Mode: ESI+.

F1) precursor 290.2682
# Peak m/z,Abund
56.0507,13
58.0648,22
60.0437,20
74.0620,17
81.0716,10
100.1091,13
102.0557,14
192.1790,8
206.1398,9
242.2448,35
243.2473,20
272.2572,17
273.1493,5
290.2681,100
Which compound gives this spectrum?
The ion is C16H36NO3+. This scan alone may not settle the call. Retention time: 887 s.

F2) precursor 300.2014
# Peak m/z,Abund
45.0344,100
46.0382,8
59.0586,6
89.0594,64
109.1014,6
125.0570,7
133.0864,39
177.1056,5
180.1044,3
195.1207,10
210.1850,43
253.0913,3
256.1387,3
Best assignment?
The ion is C12H30NO7+. Retention time: 891 s.

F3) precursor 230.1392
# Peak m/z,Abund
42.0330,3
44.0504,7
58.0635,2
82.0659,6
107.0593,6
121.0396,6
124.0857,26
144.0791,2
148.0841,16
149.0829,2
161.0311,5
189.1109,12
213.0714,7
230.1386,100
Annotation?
The ion is C12H16N5+. This scan alone may not settle the call. Retention time: 894 s.

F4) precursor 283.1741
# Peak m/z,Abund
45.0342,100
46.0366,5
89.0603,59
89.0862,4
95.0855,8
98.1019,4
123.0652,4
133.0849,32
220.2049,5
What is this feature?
[M+H]+ of C12H26O7; best candidate, uncertain: Hexaethylene glycol, OCCOCCOCCOCCOCCOCCO. Class: Organooxygen compounds. Retention time: 896 s.
Peak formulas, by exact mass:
- 45.0342 C2H5O+
- 89.0603 C4H9O2+
- 95.0855 C7H11+
- 123.0652 C4H11O4+
- 133.0849 C6H13O3+
Structure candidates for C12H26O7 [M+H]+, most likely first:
- Hexaethylene glycol, OCCOCCOCCOCCOCCOCCO, p=0.68
- other, p=0.32

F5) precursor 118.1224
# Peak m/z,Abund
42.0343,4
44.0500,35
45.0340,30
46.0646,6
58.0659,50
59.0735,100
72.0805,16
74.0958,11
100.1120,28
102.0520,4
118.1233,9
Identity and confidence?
[M+H]+ of C6H15NO, probably N,N-Diethylethanolamine, CCN(CC)CCO. Class: Organonitrogen compounds. Retention time: 911 s.
Peak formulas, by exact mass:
- 42.0343 C2H4N+ (C4H12O lost)
- 44.0500 C2H6N+ (C4H10O lost)
- 45.0340 C2H5O+ (C4H11N lost)
- 46.0646 C2H8N+ (C4H8O lost)
- 58.0659 C3H8N+ (C3H8O lost)
- 72.0805 C4H10N+ (C2H6O lost)
- 74.0958 C4H12N+ (C2H4O lost)
- 100.1120 C6H14N+ (H2O lost)
- 118.1233 C6H16NO+ (precursor)
Structure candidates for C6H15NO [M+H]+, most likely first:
- N,N-Diethylethanolamine, CCN(CC)CCO, p=0.80
- other, p=0.20

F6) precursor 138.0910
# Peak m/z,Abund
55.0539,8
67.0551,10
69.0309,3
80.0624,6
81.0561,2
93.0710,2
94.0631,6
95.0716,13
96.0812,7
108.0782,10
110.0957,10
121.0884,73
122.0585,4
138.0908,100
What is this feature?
The ion is C8H12NO+. This scan alone may not settle the call. Retention time: 918 s.
Peak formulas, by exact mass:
- 55.0539 C4H7+ (C4H5NO lost)
- 96.0812 C6H10N+ (C2H2O lost)
- 110.0957 C7H12N+ (CO lost)
- 121.0884 C8H11N+•
- 138.0908 C8H12NO+ (precursor)
Structure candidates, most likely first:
- 2,4,6-Trimethylpyridine 1-oxide, Cc1cc(C)[n+]([O-])c(C)c1 as [M+H]+, p=0.23
- 1-hydroxy-2,4,5-trimethylpyridin-1-ium, Cc1cc(C)[n+](O)cc1C as [M]+, p=0.12
- 1-hydroxy-2,3,6-trimethylpyridin-1-ium, Cc1ccc(C)[n+](O)c1C as [M]+, p=0.09
- 1-hydroxy-2,3,4-trimethylpyridin-1-ium, Cc1cc[n+](O)c(C)c1C as [M]+, p=0.06
- 2,3,5-trimethyl-1-oxidopyridin-1-ium, Cc1cc(C)c(C)[n+]([O-])c1 as [M+H]+, p=0.04
- other, p=0.46

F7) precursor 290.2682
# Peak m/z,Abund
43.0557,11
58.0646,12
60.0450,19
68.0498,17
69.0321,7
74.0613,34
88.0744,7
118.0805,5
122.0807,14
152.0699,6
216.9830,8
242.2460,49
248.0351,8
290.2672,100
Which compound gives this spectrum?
C16H36NO3+; most likely C16H35NO3 as [M+H]+. No structure assigned. This scan alone may not settle the call. Retention time: 920 s.
Peak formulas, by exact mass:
- 58.0646 C3H8N+
- 60.0450 C2H6NO+
- 68.0498 C4H6N+
- 122.0807 C4H12NO3+
- 242.2460 C15H32NO+ (CH4O2 lost)
- 290.2672 C16H36NO3+ (precursor)
Structure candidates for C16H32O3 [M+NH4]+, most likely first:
- hydroxyhexadecanoate, CCCCCCCCCCCCCCC(O)C(=O)O, p=0.12
- other, p=0.88

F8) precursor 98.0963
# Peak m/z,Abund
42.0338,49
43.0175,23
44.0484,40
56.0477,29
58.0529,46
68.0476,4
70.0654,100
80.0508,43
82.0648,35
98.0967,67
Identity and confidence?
C6H12N+; most likely C6H11N as [M+H]+. No structure assigned. Retention time: 929 s.
Peak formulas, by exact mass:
- 42.0338 C2H4N+ (C4H8 lost)
- 70.0654 C4H8N+ (C2H4 lost)
- 82.0648 C5H8N+ (CH4 lost)
- 98.0967 C6H12N+ (precursor)
Structure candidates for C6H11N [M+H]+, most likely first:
- 1-cyclopropylazetidine, C1CN(C2CC2)C1, p=0.12
- 2-propan-2-ylideneazetidine, CC(C)=C1CCN1, p=0.03
- other, p=0.85

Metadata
Species: Homo sapiens
Instrument: 6545 Q-TOF LC/MS
Data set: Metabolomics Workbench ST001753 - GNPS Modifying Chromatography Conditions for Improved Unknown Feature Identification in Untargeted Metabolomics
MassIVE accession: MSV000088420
